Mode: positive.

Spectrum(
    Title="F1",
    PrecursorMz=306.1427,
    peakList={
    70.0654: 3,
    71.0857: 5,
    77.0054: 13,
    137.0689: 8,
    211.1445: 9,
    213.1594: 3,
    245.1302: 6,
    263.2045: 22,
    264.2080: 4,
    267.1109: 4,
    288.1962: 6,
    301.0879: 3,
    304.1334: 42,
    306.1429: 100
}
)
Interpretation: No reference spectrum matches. Formula: undetermined. Small ions: 71.0857 C5H11+, 70.0654 C4H8N+. Retention 9.1 min.

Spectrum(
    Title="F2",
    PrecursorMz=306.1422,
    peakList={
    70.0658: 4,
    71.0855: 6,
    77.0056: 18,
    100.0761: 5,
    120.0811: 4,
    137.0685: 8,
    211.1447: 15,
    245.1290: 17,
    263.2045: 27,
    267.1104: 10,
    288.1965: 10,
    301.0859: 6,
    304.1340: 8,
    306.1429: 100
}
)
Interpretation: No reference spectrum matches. Formula: undetermined. Small ions: 120.0811 C8H10N+, 100.0761 C5H10NO+, 71.0855 C5H11+, 70.0658 C4H8N+. Retention 9.0 min.

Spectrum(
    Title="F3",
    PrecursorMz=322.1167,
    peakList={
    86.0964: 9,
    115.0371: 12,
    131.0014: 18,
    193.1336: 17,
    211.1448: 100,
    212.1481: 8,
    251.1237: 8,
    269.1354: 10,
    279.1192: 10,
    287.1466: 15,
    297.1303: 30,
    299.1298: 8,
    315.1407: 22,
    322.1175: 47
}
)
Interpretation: The ion is C16H17N3NaO3+. Another ion of the same compound would help confirm this. Some main peaks are unassigned, so the spectrum may be mixed. Retention 8.5 min.

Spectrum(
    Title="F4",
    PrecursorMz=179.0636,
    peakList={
    70.0654: 1,
    91.0544: 1,
    109.0109: (1, "C6H5S+ (loss of C3H6N2)"),
    121.0649: 1,
    135.0141: (6, "C7H5NS+•"),
    136.0219: (26, "C7H6NS+ (loss of C2H5N)"),
    137.0246: 2,
    138.0176: 1,
    163.0328: 1,
    164.0407: (34, "C8H8N2S+•"),
    165.0435: 3,
    166.0371: 1,
    177.0486: 2,
    179.0641: (100, "C9H11N2S+ (precursor)")
}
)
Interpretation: [M+H]+ of C9H10N2S; best candidate, uncertain: N,N-dimethyl-1,3-benzothiazol-2-amine, CN(C)c1nc2ccccc2s1. Estimated probability 0.67. Retention 9.1 min.
Structure candidates for C9H10N2S [M+H]+, most likely first: 67% N,N-dimethyl-1,3-benzothiazol-2-amine, CN(C)c1nc2ccccc2s1 | 33% something else

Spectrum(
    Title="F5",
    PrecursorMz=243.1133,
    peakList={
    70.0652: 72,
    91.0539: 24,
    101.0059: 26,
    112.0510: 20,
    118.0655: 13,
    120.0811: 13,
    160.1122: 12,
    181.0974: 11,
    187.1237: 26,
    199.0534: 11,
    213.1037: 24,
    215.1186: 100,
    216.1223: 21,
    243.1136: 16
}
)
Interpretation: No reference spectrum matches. Ranked ion formulas (unconfirmed): C14H15N2O2+ (69% of fragment height). Assuming C14H15N2O2+: peaks explained: 215.1186 C13H15N2O+, 213.1037 C13H13N2O+, 187.1237 C12H15N2+, 160.1122 C11H14N+, 120.0811 C8H10N+, 118.0655 C8H8N+, 91.0539 C7H7+, 70.0652 C4H8N+. Mass differences fit CO to 215.1186, CH2O to 213.1037. Retention 8.7 min.

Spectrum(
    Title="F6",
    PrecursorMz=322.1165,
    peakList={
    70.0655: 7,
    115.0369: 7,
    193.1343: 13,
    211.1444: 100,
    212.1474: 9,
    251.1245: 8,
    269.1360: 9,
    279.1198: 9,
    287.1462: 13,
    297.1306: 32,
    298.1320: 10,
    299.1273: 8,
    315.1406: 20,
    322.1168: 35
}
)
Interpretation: The ion is C16H17N3NaO3+. Another ion of the same compound would help confirm this. Some main peaks are unassigned, so the spectrum may be mixed. Retention 8.5 min.

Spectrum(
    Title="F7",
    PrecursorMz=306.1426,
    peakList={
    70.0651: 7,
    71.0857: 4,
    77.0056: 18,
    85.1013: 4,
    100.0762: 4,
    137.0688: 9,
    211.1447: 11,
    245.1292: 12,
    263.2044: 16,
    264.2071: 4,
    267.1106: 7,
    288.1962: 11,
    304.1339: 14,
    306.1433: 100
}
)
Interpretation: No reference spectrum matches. Formula: undetermined. Small ions: 100.0762 C5H10NO+, 85.1013 C6H13+, 71.0857 C5H11+, 70.0651 C4H8N+. Commonly read as 70.0651 (proline immonium), though other structures fit. Retention 9.1 min.

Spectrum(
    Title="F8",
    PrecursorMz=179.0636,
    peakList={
    70.0653: 1,
    82.0137: 1,
    91.0545: 1,
    109.0111: (1, "C6H5S+ (loss of C3H6N2)"),
    135.0140: (5, "C7H5NS+•"),
    136.0220: (24, "C7H6NS+ (loss of C2H5N)"),
    137.0248: 3,
    138.0176: 1,
    163.0329: 1,
    164.0406: (33, "C8H8N2S+•"),
    165.0436: 4,
    166.0363: 1,
    177.0481: 2,
    179.0642: (100, "C9H11N2S+ (precursor)")
}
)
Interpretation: [M+H]+ of C9H10N2S; best candidate, uncertain: N,N-dimethyl-1,3-benzothiazol-2-amine, CN(C)c1nc2ccccc2s1. Estimated probability 0.67. Retention 9.1 min.
Structure candidates for C9H10N2S [M+H]+, most likely first: 67% N,N-dimethyl-1,3-benzothiazol-2-amine, CN(C)c1nc2ccccc2s1 | 33% something else

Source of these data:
Mass spectrometer: maXis
Preparation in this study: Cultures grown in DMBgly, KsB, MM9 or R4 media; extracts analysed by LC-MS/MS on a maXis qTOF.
Medium: KsB
Run type: medium control
Study: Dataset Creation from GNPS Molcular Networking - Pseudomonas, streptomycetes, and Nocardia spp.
